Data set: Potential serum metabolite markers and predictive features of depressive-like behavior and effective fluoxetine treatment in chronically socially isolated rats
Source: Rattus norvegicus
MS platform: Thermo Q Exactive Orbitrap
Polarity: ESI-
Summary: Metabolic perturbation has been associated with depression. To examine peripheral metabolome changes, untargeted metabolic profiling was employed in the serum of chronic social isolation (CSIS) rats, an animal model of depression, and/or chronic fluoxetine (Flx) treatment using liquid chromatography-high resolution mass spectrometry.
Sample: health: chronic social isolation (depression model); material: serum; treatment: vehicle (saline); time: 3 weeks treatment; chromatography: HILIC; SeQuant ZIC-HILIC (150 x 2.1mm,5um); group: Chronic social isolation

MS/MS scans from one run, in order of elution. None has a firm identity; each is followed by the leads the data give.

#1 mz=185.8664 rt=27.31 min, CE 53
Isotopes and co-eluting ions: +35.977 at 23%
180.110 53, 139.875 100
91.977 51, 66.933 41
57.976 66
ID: Reads as inorganic or metal-containing ion. Confidence 0.65.

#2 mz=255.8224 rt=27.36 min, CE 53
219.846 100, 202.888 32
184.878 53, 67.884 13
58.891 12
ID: Reads as inorganic or metal-containing ion. Confidence 0.65.

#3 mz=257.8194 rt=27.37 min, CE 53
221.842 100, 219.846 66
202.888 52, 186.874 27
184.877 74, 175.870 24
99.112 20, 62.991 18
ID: Reads as inorganic or metal-containing ion. Confidence 0.80.

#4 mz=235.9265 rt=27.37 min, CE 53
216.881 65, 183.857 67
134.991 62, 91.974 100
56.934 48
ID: Reads as inorganic or metal-containing ion. Confidence 0.65.

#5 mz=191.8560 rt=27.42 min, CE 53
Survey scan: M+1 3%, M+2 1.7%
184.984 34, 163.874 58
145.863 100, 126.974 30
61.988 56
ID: Reads as inorganic or metal-containing ion. Confidence 0.65.

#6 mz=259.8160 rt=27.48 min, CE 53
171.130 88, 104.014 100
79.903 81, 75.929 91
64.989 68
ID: Reads as inorganic or metal-containing ion. This scan alone may not settle the call. Confidence 0.78.

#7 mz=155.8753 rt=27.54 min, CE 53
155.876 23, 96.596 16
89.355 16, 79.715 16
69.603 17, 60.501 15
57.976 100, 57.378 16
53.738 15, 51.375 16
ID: Reads as inorganic or metal-containing ion. This scan alone may not settle the call. Confidence 0.78.

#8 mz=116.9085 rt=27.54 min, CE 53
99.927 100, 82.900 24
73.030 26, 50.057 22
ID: Reads as inorganic or metal-containing ion. Confidence 0.65. The spectrum may be mixed.

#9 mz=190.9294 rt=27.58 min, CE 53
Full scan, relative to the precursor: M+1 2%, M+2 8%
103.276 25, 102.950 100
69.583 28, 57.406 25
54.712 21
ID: Reads as inorganic or metal-containing ion. This scan alone may not settle the call. Confidence 0.78.

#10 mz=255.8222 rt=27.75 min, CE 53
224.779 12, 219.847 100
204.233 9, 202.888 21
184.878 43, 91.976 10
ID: Reads as inorganic or metal-containing ion. Confidence 0.80.

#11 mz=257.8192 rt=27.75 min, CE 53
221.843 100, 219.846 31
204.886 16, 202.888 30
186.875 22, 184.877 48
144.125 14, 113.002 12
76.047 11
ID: Reads as inorganic or metal-containing ion. Confidence 0.80.

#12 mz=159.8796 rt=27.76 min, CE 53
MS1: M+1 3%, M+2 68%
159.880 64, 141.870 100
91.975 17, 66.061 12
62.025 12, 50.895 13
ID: Reads as inorganic or metal-containing ion. Confidence 0.65.

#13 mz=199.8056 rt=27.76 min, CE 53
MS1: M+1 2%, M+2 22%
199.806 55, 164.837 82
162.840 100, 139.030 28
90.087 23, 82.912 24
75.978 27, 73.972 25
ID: Reads as inorganic or metal-containing ion. This scan alone may not settle the call. Confidence 0.76.

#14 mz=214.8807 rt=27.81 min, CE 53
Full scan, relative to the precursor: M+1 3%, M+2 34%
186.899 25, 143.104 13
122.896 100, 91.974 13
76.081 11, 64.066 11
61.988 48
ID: Reads as inorganic or metal-containing ion. This scan alone may not settle the call. Confidence 0.72.

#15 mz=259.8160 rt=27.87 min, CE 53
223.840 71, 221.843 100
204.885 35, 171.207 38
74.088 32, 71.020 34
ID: Reads as inorganic or metal-containing ion. This scan alone may not settle the call. Confidence 0.78.

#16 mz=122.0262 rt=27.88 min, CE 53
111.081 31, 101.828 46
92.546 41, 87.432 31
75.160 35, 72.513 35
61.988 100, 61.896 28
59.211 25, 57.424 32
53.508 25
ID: Reads as inorganic or metal-containing ion. This scan alone may not settle the call. Confidence 0.78. The spectrum may be mixed.

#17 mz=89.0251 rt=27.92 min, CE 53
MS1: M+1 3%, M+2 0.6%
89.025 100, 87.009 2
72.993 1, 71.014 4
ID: Likely formula C3H6O3 ([M-H]-, ion C3H5O3-). Confidence 0.84.
Fragment ions: m/z 89.025 precursor; m/z 72.993 C2HO3-; m/z 71.014 C3H3O2-
Possible structures for C3H6O3 [M-H]- (probability): Lactic acid, CC(O)C(=O)O: 17%; 1,1-dihydroxypropan-2-one, CC(=O)C(O)O: 8%; Dihydroxyacetone, O=C(CO)CO: 6%; prop-2-ene-1,1,2-triol, C=C(O)C(O)O: 5%; 3,3-dihydroxypropanal, O=CCC(O)O: 4%; not listed: 60%

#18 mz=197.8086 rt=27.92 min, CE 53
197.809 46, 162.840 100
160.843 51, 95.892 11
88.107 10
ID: Reads as inorganic or metal-containing ion. Confidence 0.65.

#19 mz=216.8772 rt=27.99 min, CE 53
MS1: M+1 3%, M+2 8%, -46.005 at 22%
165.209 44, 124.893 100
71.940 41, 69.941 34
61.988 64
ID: Reads as inorganic or metal-containing ion. Confidence 0.65.

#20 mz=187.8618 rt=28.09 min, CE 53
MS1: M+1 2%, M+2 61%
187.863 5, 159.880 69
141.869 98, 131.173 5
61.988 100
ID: Reads as inorganic or metal-containing ion. Confidence 0.80.

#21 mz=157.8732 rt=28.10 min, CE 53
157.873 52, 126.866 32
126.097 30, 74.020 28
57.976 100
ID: Reads as inorganic or metal-containing ion. This scan alone may not settle the call. Confidence 0.78.

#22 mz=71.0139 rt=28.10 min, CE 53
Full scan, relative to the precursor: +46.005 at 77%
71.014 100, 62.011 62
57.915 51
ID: Ion formula probably C3H3O2-. This ion alone may not settle the call.

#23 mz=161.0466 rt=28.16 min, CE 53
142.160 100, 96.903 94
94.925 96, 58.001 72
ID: Ion formula probably C7H5N4O-. The spectrum may be mixed.

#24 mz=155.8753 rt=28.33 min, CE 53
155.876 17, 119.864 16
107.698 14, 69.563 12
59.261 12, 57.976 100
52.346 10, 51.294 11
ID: Reads as inorganic or metal-containing ion. This scan alone may not settle the call. Confidence 0.78.

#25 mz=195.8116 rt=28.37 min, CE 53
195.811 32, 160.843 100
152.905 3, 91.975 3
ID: Reads as inorganic or metal-containing ion. Confidence 0.65.

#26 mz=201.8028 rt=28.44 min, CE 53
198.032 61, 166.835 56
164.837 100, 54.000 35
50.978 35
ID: Reads as inorganic or metal-containing ion. Confidence 0.65.

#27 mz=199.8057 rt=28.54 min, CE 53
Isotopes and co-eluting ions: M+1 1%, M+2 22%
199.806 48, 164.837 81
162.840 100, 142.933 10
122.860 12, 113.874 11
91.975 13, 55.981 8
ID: Reads as inorganic or metal-containing ion. This scan alone may not settle the call. Confidence 0.68.

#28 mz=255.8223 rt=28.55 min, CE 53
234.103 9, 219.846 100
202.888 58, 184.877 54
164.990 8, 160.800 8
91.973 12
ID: Reads as inorganic or metal-containing ion. Confidence 0.80.

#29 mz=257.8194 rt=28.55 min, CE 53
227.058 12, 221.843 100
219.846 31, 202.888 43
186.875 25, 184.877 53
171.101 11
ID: Reads as inorganic or metal-containing ion. Confidence 0.80.
